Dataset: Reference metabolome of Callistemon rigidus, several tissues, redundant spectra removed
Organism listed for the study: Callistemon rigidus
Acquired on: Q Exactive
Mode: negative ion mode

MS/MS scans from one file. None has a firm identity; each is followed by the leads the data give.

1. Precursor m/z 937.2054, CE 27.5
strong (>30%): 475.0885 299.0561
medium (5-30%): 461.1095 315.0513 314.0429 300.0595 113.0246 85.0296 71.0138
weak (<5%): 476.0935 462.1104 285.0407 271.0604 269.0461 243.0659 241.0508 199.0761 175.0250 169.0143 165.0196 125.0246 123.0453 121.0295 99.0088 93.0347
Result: Tentative composition C44H41O23-. Likely class: Flavonoids. Estimated probability 0.82.
Annotated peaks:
- 71.0138 C3H3O2-
- 85.0296 C4H5O2-
- 113.0246 C5H5O3-
- 121.0295 C7H5O2-
- 165.0196 C8H5O4-
- 243.0659 C14H11O4-
- 299.0561 C16H11O6-
- 314.0429 C16H10O7-•
- 315.0513 C16H11O7-
- 461.1095 C22H21O11-
- 475.0885 C22H19O12-

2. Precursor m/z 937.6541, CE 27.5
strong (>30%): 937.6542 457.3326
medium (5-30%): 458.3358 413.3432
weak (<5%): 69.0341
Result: Tentative composition C53H94O11P-.
Annotated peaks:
- 413.3432 C28H45O2-
- 457.3326 C29H45O4-
- 937.6542 precursor

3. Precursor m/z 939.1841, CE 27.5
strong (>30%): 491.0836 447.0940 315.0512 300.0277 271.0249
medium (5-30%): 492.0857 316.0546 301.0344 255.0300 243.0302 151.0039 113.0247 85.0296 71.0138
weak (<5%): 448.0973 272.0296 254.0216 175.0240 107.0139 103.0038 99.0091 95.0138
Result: By mass alone: 113.0247 C5H5O3-, 85.0296 C4H5O2-, 71.0138 C3H3O2-. No confident formula. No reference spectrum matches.

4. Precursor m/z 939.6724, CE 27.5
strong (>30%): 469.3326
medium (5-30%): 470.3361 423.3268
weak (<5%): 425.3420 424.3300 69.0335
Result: Tentative composition C60H91O8-. Estimated probability 0.75.
Annotated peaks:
- 423.3268 C29H43O2-
- 469.3326 C30H45O4-

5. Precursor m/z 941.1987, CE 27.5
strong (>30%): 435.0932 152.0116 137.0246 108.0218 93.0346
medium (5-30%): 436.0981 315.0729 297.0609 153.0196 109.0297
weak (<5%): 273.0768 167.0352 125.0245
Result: By mass alone: 109.0297 C6H5O2-, 93.0346 C6H5O-. Possible markers: 93.0346 (phenolate). No confident formula. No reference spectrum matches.

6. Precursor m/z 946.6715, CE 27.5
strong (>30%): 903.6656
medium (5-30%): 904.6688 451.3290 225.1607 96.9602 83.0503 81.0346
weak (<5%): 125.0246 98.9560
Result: Mass differences fit HNCO to 903.6656. By mass alone: 83.0503 C5H7O-, 81.0346 C5H5O-. No confident formula. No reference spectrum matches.

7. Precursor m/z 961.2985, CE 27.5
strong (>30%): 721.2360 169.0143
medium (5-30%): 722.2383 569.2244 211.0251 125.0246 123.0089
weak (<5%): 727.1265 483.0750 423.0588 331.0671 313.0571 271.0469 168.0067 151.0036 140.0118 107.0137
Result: Tentative composition C45H53O23-. Estimated probability 0.81.
Annotated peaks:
- 125.0246 C6H5O3-
- 169.0143 C7H5O5-
- 211.0251 C9H7O6-
- 271.0469 C11H11O8-
- 569.2244 C27H37O13-
- 721.2360 C34H41O17-

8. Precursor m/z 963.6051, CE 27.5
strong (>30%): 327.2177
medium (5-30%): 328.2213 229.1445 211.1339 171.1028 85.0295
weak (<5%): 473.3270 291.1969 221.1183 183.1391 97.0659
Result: By mass alone: 171.1028 C9H15O3-, 85.0295 C4H5O2-. No confident formula. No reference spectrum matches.

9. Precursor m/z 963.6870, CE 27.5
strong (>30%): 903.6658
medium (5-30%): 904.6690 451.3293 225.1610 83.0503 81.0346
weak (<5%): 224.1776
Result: Tentatively O=C1CCCCC(=O)NCCCCCCNC(=O)CCCCC(=O)NCCCCCCNC(=O)CCCCC(=O)NCCCCCCNC(=O)CCCCC(=O)NCCCCCCN1 (C48H88N8O8, [M+CH3COO]-). Estimated probability 0.68.
Chance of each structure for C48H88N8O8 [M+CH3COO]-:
- O=C1CCCCC(=O)NCCCCCCNC(=O)CCCCC(=O)NCCCCCCNC(=O)CCCCC(=O)NCCCCCCNC(=O)CCCCC(=O)NCCCCCCN1 68%
- other 32%
Annotated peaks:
- 81.0346 C5H5O-
- 83.0503 C5H7O-
- 225.1610 C12H21N2O2-
- 903.6658 C48H87N8O8- (loss of C2H4O2)

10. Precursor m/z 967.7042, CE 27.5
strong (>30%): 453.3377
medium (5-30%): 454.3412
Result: Tentative composition C62H95O8-. Estimated probability 0.50.
Annotated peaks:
- 453.3377 C30H45O3-

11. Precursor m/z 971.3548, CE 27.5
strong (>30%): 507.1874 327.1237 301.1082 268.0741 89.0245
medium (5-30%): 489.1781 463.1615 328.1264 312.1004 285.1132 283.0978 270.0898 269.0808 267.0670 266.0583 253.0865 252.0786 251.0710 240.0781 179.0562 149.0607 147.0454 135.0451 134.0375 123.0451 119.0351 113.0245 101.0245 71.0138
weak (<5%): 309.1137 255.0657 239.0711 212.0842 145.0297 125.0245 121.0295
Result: By mass alone: 123.0451 C7H7O2-, 119.0351 C4H7O4-, 113.0245 C5H5O3-, 101.0245 C4H5O3-, 89.0245 C3H5O3-, 71.0138 C3H3O2-. Possible markers: 89.0245 (lactate). No confident formula. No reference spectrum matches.

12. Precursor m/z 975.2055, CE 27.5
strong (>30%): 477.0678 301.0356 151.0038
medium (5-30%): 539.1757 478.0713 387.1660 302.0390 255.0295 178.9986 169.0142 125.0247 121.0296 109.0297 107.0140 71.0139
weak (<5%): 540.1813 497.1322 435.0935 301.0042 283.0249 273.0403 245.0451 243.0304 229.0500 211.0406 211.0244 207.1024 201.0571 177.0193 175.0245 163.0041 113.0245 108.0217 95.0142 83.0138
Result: Tentative composition C43H43O26-. Estimated probability 0.74.
Annotated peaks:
- 71.0139 C3H3O2-
- 109.0297 C6H5O2-
- 121.0296 C7H5O2-
- 125.0247 C6H5O3-
- 169.0142 C7H5O5-
- 301.0356 C15H9O7-
- 387.1660 C18H27O9-
- 435.0935 C20H19O11-
- 477.0678 C21H17O13-

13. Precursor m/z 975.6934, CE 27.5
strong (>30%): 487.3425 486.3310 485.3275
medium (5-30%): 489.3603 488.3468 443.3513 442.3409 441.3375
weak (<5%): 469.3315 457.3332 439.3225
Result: Tentative composition C60H95O10-. Estimated probability 0.83.
Annotated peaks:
- 441.3375 C29H45O3-
- 485.3275 C30H45O5-
- 487.3425 C30H47O5-
- 489.3603 C30H49O5-

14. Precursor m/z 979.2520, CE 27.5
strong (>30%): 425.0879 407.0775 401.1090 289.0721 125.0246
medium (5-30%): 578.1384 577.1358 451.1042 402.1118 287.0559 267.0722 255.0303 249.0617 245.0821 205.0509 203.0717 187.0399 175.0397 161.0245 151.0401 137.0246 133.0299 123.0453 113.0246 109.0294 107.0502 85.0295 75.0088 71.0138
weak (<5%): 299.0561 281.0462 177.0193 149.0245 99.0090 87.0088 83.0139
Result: By mass alone: 125.0246 C6H5O3-, 123.0453 C7H7O2-, 113.0246 C5H5O3-, 109.0294 C6H5O2-, 107.0502 C7H7O-, 85.0295 C4H5O2-, 75.0088 C2H3O3-, 71.0138 C3H3O2-. No confident formula. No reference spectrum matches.

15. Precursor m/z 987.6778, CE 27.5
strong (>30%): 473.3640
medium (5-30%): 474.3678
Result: Tentative composition C57H95O13-. Estimated probability 0.52.
Annotated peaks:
- 473.3640 C30H49O4-

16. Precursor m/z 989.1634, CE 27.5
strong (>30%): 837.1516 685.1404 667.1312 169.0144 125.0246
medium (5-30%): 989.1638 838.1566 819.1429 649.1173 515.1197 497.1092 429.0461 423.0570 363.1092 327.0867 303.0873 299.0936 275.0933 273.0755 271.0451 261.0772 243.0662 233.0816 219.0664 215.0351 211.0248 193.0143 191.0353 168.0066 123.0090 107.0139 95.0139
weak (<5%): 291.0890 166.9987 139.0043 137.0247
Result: By mass alone: 125.0246 C6H5O3-, 95.0139 C5H3O2-. No confident formula. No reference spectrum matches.
